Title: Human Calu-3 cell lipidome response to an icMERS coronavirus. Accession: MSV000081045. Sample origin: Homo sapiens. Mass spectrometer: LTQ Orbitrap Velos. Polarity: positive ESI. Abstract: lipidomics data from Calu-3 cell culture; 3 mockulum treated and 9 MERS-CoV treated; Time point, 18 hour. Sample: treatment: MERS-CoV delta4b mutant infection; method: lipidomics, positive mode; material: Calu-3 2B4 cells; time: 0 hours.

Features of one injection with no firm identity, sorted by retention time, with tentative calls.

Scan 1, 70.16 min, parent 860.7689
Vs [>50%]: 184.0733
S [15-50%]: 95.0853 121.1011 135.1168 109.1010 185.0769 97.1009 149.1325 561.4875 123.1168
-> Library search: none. Formula: undetermined. By mass alone: 149.1325 C11H17+, 135.1168 C10H15+, 123.1168 C9H15+, 121.1011 C9H13+, 109.1010 C8H13+, 97.1009 C7H13+, 95.0853 C7H11+.

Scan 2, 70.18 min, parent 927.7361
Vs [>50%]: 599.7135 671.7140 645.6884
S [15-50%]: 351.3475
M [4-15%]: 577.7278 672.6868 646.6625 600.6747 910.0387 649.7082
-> The ion is C59H100NaO6+. A better scan would help confirm this.

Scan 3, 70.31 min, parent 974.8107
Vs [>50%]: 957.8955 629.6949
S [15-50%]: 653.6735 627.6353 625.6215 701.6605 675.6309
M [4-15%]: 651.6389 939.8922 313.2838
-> Tentative composition C63H108NO6+. A better scan would help confirm this.

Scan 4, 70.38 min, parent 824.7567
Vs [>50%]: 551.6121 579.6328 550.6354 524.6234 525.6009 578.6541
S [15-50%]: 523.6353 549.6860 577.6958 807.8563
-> Tentative composition C51H100NO6+. The selected precursor is its M+2 isotope peak.

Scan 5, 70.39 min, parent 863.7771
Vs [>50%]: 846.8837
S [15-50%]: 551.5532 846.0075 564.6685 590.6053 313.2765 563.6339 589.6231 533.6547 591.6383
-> Tentative composition C53H103N2O6+. Another ion of the same compound would help confirm this.

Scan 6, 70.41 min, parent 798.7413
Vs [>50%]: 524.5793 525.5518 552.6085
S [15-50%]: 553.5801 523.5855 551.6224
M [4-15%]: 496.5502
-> Tentative composition C49H98NO6+. The selected precursor is its M+2 isotope peak.

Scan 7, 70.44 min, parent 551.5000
Vs [>50%]: 551.5010 [C35H67O4+ (precursor)]
S [15-50%]: 95.0853 [C7H11+] 109.1010 [C8H13+] 239.2370 [C16H31O+] 123.1167 [C9H15+]
M [4-15%]: 97.1009 [C7H13+] 137.1324 [C10H17+] 111.1166 [C8H15+] 121.1012 [C9H13+] 135.1168 [C10H15+]
-> Tentative composition C35H67O4+. A better scan would help confirm this. Estimated probability 0.79.

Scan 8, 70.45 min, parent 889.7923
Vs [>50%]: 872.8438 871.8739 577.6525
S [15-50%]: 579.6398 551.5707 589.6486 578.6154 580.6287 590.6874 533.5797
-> Tentative composition C55H105N2O6+. Another ion of the same compound would help confirm this.
